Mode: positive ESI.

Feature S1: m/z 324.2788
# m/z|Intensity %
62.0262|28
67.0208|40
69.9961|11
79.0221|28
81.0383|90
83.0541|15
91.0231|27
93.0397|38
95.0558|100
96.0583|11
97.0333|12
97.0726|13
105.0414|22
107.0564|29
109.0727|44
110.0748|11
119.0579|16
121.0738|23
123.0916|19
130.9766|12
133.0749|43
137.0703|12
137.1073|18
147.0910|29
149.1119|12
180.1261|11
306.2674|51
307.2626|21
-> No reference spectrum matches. No confident formula. Precursor loses H2O to 306.2674. Small ions: 123.0916 C7H11N2+. RT = 329 s

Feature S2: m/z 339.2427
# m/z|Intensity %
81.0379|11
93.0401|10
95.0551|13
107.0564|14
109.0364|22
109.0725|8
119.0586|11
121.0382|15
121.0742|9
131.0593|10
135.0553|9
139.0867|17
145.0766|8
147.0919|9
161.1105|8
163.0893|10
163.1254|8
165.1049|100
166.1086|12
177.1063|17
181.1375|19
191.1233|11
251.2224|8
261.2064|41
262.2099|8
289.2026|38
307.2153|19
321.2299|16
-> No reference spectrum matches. No confident formula. Precursor loses CH4O to 307.2153. Small ions: 147.0919 C9H11N2+, 139.0867 C7H11N2O+. RT = 332 s

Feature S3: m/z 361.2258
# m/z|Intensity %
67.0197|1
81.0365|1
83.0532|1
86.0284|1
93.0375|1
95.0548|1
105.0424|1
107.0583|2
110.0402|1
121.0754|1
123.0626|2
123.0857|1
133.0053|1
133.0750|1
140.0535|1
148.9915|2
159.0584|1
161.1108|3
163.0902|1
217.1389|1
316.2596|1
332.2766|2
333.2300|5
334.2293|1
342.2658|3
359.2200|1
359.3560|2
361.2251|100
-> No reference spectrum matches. No confident formula. Precursor loses CO to 333.2300. Small ions: 121.0754 C7H9N2+. RT = 332 s

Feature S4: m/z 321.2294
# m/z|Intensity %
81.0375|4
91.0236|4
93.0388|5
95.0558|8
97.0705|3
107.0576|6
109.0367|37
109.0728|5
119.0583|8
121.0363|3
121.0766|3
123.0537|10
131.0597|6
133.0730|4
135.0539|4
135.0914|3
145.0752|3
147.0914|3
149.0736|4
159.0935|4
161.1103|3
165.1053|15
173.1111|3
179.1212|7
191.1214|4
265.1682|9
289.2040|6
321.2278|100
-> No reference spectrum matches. No confident formula. Small ions: 147.0914 C9H11N2+, 145.0752 C9H9N2+, 135.0914 C8H11N2+, 131.0597 C8H7N2+. RT = 336 s

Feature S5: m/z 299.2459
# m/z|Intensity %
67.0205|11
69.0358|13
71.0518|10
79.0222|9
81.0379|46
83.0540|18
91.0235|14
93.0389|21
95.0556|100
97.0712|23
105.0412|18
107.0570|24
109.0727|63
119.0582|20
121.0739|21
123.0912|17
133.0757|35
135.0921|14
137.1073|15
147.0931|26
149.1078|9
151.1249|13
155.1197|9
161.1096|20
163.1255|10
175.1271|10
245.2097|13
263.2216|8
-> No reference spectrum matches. No confident formula. Small ions: 137.1073 C8H13N2+, 135.0921 C8H11N2+, 133.0757 C8H9N2+, 123.0912 C7H11N2+. RT = 337 s

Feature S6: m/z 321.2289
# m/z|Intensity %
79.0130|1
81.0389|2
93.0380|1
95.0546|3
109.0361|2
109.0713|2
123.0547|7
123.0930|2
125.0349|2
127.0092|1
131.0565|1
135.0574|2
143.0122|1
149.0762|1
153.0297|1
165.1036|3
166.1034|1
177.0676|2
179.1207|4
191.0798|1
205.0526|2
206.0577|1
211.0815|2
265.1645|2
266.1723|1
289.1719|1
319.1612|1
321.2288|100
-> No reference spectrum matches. No confident formula. Precursor loses C4H8 to 265.1645. RT = 339 s

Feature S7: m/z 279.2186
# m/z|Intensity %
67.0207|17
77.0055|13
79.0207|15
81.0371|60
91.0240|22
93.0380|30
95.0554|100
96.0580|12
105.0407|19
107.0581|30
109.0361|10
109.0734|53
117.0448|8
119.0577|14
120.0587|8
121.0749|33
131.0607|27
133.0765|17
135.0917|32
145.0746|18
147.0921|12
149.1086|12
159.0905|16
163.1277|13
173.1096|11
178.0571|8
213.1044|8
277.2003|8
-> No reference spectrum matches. No confident formula. Small ions: 147.0921 C9H11N2+, 135.0917 C8H11N2+, 133.0765 C8H9N2+. RT = 341 s

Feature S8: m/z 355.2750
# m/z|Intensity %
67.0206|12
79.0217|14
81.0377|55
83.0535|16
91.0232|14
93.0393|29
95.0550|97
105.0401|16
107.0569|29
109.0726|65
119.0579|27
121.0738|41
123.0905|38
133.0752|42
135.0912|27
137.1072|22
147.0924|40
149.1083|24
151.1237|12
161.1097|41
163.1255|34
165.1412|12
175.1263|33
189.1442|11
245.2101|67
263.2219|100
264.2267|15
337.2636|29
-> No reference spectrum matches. No confident formula. Precursor loses H2O to 337.2636. Small ions: 151.1237 C9H15N2+, 137.1072 C8H13N2+, 135.0912 C8H11N2+, 133.0752 C8H9N2+. RT = 344 s

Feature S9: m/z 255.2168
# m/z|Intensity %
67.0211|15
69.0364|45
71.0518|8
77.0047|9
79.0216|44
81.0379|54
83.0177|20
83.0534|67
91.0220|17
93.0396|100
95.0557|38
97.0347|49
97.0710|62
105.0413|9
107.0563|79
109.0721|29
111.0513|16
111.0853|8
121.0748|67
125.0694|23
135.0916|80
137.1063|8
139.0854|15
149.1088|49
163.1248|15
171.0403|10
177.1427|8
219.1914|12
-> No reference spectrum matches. No confident formula. RT = 355 s

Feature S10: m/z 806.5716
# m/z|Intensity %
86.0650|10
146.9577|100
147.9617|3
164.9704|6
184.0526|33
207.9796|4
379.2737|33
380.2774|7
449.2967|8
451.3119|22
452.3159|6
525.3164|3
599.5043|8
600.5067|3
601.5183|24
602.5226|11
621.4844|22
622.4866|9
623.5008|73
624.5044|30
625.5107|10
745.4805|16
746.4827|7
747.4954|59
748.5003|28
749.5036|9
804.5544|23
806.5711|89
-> Ion formula probably C46H81NO8P+. RT = 361 s.
Peak assignments: 379.2737 C22H37NO4+• | 599.5043 C39H67O4+ | 601.5183 C39H69O4+ | 747.4954 C43H72O8P+ loss of C3H9N | 806.5711 C46H81NO8P+ (precursor)

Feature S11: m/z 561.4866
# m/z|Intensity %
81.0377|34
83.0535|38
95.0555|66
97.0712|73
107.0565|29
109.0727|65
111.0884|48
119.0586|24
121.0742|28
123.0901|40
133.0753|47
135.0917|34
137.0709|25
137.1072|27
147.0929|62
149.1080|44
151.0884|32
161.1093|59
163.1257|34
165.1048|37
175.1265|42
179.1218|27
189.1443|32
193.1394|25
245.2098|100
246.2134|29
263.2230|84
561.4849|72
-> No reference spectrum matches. No confident formula. Small ions: 137.1072 C8H13N2+, 135.0917 C8H11N2+, 133.0753 C8H9N2+. RT = 362 s

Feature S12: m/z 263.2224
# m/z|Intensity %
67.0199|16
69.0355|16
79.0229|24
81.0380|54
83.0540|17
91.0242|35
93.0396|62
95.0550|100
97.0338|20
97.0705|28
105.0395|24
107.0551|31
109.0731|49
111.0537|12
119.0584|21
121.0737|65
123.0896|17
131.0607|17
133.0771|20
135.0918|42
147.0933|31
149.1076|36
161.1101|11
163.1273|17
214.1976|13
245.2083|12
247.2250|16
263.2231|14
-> Ion formula probably C14H31O4+. Possibly formed in the source. Some main peaks are unassigned, so the spectrum may be mixed. RT = 362 s

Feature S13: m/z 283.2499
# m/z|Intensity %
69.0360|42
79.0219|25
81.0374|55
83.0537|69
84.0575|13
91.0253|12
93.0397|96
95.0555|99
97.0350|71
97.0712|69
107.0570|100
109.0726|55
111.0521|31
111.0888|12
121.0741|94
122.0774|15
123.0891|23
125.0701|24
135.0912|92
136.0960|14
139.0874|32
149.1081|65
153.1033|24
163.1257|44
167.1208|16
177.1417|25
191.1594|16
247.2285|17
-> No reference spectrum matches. No confident formula. Precursor loses 2 H2O to 247.2285. Small ions: 139.0874 C7H11N2O+. RT = 378 s

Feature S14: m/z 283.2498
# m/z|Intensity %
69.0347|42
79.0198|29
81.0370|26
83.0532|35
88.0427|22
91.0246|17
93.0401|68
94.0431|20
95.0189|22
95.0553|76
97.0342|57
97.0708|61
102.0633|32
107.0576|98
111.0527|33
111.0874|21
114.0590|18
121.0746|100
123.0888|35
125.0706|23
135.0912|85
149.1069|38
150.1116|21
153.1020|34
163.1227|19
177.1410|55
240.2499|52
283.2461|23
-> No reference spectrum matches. No confident formula. RT = 381 s

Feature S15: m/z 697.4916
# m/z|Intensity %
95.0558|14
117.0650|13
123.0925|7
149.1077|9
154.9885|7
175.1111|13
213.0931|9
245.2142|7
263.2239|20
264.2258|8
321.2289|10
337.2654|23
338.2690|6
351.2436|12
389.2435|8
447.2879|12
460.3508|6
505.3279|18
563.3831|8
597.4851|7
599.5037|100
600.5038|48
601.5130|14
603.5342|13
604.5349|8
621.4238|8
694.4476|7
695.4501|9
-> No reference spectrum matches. No confident formula. Small ions: 149.1077 C9H13N2+, 123.0925 C7H11N2+, 117.0650 C4H9N2O2+. RT = 397 s

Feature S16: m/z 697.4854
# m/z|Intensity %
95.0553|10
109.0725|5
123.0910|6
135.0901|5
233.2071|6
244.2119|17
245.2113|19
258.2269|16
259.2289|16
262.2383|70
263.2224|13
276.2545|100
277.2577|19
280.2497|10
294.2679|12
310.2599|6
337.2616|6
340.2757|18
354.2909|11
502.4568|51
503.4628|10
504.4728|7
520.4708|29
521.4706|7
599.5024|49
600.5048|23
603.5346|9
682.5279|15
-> Ion formula C39H70O8P+; adduct and structure open. This scan alone may not settle the call. Some main peaks are unassigned, so the spectrum may be mixed. RT = 401 s

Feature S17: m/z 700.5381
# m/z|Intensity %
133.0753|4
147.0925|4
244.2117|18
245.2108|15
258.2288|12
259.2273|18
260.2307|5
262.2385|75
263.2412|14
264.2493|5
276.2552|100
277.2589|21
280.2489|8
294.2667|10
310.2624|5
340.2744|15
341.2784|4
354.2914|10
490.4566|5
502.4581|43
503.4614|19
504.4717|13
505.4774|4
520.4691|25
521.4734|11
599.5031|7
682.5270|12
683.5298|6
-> Ion formula probably C39H74NO9+. RT = 402 s.
Peak assignments: 245.2108 C14H29O3+ | 259.2273 C15H31O3+ | 262.2385 C14H32NO3+ | 340.2744 C24H36O+• | 354.2914 C25H38O+• | 504.4717 C37H60+• | 682.5270 C39H72NO8+ loss of H2O

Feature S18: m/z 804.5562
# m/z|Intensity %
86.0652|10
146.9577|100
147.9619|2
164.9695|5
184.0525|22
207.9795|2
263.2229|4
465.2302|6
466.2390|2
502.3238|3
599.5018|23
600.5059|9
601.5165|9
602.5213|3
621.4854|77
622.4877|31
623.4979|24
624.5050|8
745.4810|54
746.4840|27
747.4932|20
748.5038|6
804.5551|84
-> Ion formula probably C44H80NNaO8P+. This scan alone may not settle the call. RT = 423 s.
Peak assignments: 745.4810 C41H71NaO8P+ loss of C3H9N | 746.4840 C41H72NaO8P+• | 747.4932 C41H73NaO8P+ loss of C3H7N | 804.5551 C44H80NNaO8P+ (precursor)

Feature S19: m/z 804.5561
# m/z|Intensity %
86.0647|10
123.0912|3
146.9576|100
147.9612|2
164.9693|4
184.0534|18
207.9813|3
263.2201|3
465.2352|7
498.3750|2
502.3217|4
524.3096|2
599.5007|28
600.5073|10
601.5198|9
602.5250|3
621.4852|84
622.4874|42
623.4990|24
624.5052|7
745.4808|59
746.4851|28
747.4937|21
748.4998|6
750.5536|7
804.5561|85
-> Ion formula probably C44H80NNaO8P+. This scan alone may not settle the call. RT = 425 s.
Peak assignments: 600.5073 C33H72NNaO4P+ | 745.4808 C41H71NaO8P+ loss of C3H9N | 747.4937 C41H73NaO8P+ loss of C3H7N | 804.5561 C44H80NNaO8P+ (precursor)

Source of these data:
Organism or sample type: Amanita silvicola
MS platform: impact HD
Run details: setting: wild collected, mushroom festival, rural; material: mushroom fruiting body tissue; extract: methanol
Title: Mount Pisgah Mushrooms 2019 Samples
